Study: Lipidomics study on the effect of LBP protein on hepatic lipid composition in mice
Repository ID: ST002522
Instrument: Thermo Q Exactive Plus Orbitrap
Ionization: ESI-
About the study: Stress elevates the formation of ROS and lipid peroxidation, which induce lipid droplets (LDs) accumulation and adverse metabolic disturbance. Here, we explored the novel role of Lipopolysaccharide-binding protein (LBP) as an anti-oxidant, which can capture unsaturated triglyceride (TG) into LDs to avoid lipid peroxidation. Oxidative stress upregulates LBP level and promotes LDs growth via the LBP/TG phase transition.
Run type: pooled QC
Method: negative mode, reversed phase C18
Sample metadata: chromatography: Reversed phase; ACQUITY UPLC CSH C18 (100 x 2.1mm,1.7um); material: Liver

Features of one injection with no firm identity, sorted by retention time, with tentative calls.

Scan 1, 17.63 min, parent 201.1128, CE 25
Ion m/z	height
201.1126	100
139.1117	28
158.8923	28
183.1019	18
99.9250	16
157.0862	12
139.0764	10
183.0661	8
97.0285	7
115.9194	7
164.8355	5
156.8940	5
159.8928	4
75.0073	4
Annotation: Ion formula probably C10H17O4-. A better scan would help confirm this. The spectrum may be mixed.

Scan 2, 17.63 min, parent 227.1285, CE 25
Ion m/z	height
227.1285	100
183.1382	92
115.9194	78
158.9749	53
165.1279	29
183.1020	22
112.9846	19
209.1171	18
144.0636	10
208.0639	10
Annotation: Tentatively the lipid FA 12:2;O2 (C12H20O4, [M-H]-). The spectrum may be mixed.

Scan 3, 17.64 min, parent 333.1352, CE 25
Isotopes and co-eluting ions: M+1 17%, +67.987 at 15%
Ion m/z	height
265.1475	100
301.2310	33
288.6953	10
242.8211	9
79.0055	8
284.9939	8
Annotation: [M-H+HCOONa]- of C12H26O4S; probably Dodecyl sulfate, CCCCCCCCCCCCOS(=O)(=O)O or a near isomer. Another ion of the same compound would help confirm this.
Peak assignments: 265.1475 C12H25O4S-
